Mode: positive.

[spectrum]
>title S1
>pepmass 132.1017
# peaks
44.0495 <7> <C2H6N+ (loss of C4H8O2)>; 44.8257 <6>; 50.9480 <6>; 53.7253 <6>; 86.0963 <100> <C5H12N+ (loss of CH2O2)>
Annotation: Likely formula C6H13NO2 ([M+H]+, ion C6H14NO2+). Likely class: Carboxylic acids and derivatives. Elutes at 2.4 min. CE 50.
Structure candidates for C6H13NO2 [M+H]+, most likely first: Isoleucine, CCC(C)C(N)C(=O)O (0.30); Leucine, CC(C)CC(N)C(=O)O (0.05); none of these (0.65)

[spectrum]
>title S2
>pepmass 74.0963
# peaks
44.0494 <1> <C2H6N+ (loss of C2H6)>; 46.0650 <12> <C2H8N+ (loss of C2H4)>; 57.0699 <1> <C4H9+ (loss of NH3)>; 74.0963 <100> <C4H12N+ (precursor)>
Annotation: The ion is C4H12N+. May be an in-source fragment. Elutes at 2.4 min. CE 50.

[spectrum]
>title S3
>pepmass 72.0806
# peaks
40.1668 <18>; 55.0543 <23> <C4H7+ (loss of NH3)>; 72.0807 <100> <C4H10N+ (precursor)>
Annotation: The ion is C4H10N+. This scan alone may not settle the call. Elutes at 2.4 min. CE 50.

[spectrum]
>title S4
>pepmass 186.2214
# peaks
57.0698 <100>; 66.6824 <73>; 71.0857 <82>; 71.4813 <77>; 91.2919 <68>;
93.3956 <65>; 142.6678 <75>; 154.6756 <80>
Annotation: The ion is C12H28N+. Much of the strong signal is not assigned to this ion. Elutes at 2.4 min. CE 50.

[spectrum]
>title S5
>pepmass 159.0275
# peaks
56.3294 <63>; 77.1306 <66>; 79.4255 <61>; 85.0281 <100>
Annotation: Best ion formula, uncertain: C5H4N4NaO+. This scan alone may not settle the call. Much of the strong signal is not assigned to this ion. Elutes at 2.4 min. CE 50.

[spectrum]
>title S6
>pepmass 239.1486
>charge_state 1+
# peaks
64.3024 <10>; 72.8200 <10>; 89.0597 <100> <C4H9O2+>; 119.0772 <11>; 133.0863 <14> <C6H13O3+>
Annotation: [M+H]+ of C10H22O6; best candidate, uncertain: pentaethylene glycol, OCCOCCOCCOCCOCCO. Elutes at 2.5 min. CE 50.
Structure candidates for C10H22O6 [M+H]+, most likely first: pentaethylene glycol, OCCOCCOCCOCCOCCO (0.65); none of these (0.35)

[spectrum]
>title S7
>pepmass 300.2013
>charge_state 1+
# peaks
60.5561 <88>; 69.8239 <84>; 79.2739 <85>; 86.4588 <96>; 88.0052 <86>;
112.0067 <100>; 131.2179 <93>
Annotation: The ion is C12H30NO7+. This scan alone may not settle the call. Much of the strong signal is not assigned to this ion. Elutes at 2.4 min. CE 50.

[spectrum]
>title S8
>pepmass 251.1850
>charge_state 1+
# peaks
59.0491 <100> <C3H7O+>; 112.0286 <39>; 172.1911 <44>
Annotation: Best ion formula, uncertain: C12H27O5+. Elutes at 2.4 min. CE 50.
Structure candidates for C12H26O5 [M+H]+, most likely first: Tetrapropylene glycol, CC(O)COC(C)COC(C)COC(C)CO (0.37); none of these (0.63)

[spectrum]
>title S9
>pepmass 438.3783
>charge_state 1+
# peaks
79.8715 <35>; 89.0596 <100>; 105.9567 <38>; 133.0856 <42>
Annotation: Best ion formula, uncertain: C23H52NO6+. Elutes at 2.4 min. CE 50.
Structure candidates for C23H48O6 [M+NH4]+, most likely first: 2-[2-[2-[2-(2-tridecoxyethoxy)ethoxy]ethoxy]ethoxy]ethanol, CCCCCCCCCCCCCOCCOCCOCCOCCOCCO (0.15); none of these (0.85)

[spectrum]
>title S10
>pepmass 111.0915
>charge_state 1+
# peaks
44.0921 <3>; 70.0651 <20> <C4H8N+ (loss of C2H3N)>; 73.2327 <2>; 80.7214 <2>; 104.2493 <2>;
111.0915 <100> <C6H11N2+ (precursor)>
Annotation: The ion is C6H11N2+. This scan alone may not settle the call. Elutes at 2.4 min. CE 50.

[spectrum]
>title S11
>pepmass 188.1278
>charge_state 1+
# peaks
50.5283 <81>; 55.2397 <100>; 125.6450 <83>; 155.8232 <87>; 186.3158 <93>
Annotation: Best ion formula, uncertain: C9H18NO3+. This scan alone may not settle the call. Much of the strong signal is not assigned to this ion. Elutes at 2.4 min. CE 50.

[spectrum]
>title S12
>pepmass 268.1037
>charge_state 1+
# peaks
71.7487 <12>; 75.5931 <12>; 136.0613 <100> <C5H6N5+>; 147.2558 <12>; 218.3843 <11>
Annotation: The ion is C10H14N5O4+. This scan alone may not settle the call. Elutes at 2.4 min. CE 50.
Structure candidates for C10H13N5O4 [M+H]+, most likely first: 2-(hydroxymethyl)-5-(2-imino-1H-purin-9-yl)oxolane-3,4-diol, N=c1nc2c(c[nH]1)ncn2C1OC(CO)C(O)C1O (0.14); Adenosine, Nc1ncnc2c1ncn2C1OC(CO)C(O)C1O (0.04); 2-(6-aminopurin-9-yl)oxane-3,4,5-triol, Nc1ncnc2c1ncn2C1OCC(O)C(O)C1O (0.03); none of these (0.79)

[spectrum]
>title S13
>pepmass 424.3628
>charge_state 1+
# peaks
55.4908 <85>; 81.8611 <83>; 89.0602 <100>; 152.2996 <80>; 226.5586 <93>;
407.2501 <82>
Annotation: Best ion formula, uncertain: C22H50NO6+. This scan alone may not settle the call. Much of the strong signal is not assigned to this ion. Elutes at 2.4 min. CE 50.

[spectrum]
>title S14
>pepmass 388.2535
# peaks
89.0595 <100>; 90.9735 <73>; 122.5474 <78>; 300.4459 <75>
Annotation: Best ion formula, uncertain: C16H38NO9+. This scan alone may not settle the call. Much of the strong signal is not assigned to this ion. Elutes at 2.4 min. CE 50.

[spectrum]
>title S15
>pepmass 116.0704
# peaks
49.4240 <11>; 70.0651 <100> <C4H8N+ (loss of CH2O2)>; 82.8865 <10>; 116.0710 <26> <C5H10NO2+ (precursor)>
Annotation: Likely formula C5H9NO2 ([M+H]+, ion C5H10NO2+). Likely class: Carboxylic acids and derivatives. This scan alone may not settle the call. Elutes at 2.4 min. CE 50.
Structure candidates for C5H9NO2 [M+H]+, most likely first: Proline, O=C(O)C1CCCN1 (0.33); none of these (0.67)

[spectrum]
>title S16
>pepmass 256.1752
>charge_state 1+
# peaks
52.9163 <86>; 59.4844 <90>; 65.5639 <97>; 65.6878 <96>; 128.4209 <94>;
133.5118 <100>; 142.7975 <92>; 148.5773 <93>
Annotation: The ion is C10H26NO6+. This ion alone may not settle the call. Much of the strong signal is not assigned to this ion. Elutes at 2.4 min. CE 50.

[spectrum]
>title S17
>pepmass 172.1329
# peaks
41.2222 <34>; 44.7430 <34>; 67.0544 <100> <C5H7+>; 90.5789 <38>; 109.1010 <87> <C8H13+ (loss of CH5NO2)>;
126.1008 <37>
Annotation: The ion is C9H18NO2+. Likely class: Carboxylic acids and derivatives. Elutes at 2.4 min. CE 50.

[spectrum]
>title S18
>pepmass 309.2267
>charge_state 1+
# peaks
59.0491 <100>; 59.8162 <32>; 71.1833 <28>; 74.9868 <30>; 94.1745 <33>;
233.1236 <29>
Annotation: Likely formula C15H32O6 ([M+H]+, ion C15H33O6+). Much of the strong signal is not assigned to this ion. Elutes at 2.4 min. CE 50.

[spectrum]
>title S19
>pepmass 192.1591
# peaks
98.0969 <74> <C6H12N+ (loss of C3H10O3)>; 104.9400 <44>; 156.1377 <75> <C9H18NO+ (loss of 2 H2O)>; 163.0798 <51>; 171.0442 <50>;
174.1484 <100> <C9H20NO2+ (loss of H2O)>; 192.1591 <72> <C9H22NO3+ (precursor)>
Annotation: [M+H]+ of C9H21NO3; best candidate, uncertain: Triisopropanolamine, CC(O)CN(CC(C)O)CC(C)O. Elutes at 2.4 min. CE 50.
Structure candidates for C9H21NO3 [M+H]+, most likely first: Triisopropanolamine, CC(O)CN(CC(C)O)CC(C)O (0.56); CC(NCCCCCCO)C(O)O (in silico) (0.04); none of these (0.40)

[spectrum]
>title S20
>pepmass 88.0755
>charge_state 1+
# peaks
43.0179 <14> <C2H3O+ (loss of C2H7N)>; 70.0649 <52> <C4H8N+ (loss of H2O)>; 88.0756 <100> <C4H10NO+ (precursor)>
Annotation: Likely formula C4H9NO ([M+H]+, ion C4H10NO+). Elutes at 2.4 min. CE 50.
Structure candidates for C4H9NO [M+H]+, most likely first: Dimethylacetamide, CC(=O)N(C)C (0.24); 3-aminobutan-2-one, CC(=O)C(C)N (0.07); pyrrolidin-3-ol, OC1CCNC1 (0.04); 2-(1-Aziridinyl)ethanol, OCCN1CC1 (0.03); none of these (0.62)

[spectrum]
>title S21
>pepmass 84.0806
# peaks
42.0338 <100> <C2H4N+ (loss of C3H6)>; 43.3863 <18>
Annotation: Likely formula C5H9N ([M+H]+, ion C5H10N+). This scan alone may not settle the call. Elutes at 2.4 min. CE 50.
Structure candidates for C5H9N [M+H]+, most likely first: Pentanenitrile, CCCCC#N (0.14); Isovaleronitrile, CC(C)CC#N (0.06); none of these (0.80)

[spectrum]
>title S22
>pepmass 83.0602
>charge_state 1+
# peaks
42.0338 <100> <C2H4N+ (loss of C2H3N)>; 83.0603 <28> <C4H7N2+ (precursor)>
Annotation: The ion is C4H7N2+. This scan alone may not settle the call. Elutes at 2.4 min. CE 50.

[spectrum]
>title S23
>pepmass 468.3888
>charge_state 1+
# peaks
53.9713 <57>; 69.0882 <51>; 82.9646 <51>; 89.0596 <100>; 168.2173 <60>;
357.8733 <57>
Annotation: Best ion formula, uncertain: C24H54NO7+. This scan alone may not settle the call. Much of the strong signal is not assigned to this ion. Elutes at 2.4 min. CE 50.

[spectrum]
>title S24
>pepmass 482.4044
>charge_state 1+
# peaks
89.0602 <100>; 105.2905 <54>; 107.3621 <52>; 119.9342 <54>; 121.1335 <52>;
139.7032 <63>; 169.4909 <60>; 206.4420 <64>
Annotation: The ion is C25H56NO7+. This scan alone may not settle the call. Much of the strong signal is not assigned to this ion. Elutes at 2.5 min. CE 50.

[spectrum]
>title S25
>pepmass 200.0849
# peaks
54.0339 <42> <C3H4N+>; 60.0809 <44> <C3H10N+>; 89.1941 <19>; 141.0120 <100> <C5H5N2OS+ (loss of C3H9N)>
Annotation: Best ion formula, uncertain: C8H14N3OS+. Elutes at 2.4 min. CE 50.

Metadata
Sample origin: Homo sapiens (uninfected)
Mass spectrometer: Thermo Orbitrap Exploris 240
Time: 8 h
Dose: 41 µM
Material: red blood cells
Health: uninfected
Run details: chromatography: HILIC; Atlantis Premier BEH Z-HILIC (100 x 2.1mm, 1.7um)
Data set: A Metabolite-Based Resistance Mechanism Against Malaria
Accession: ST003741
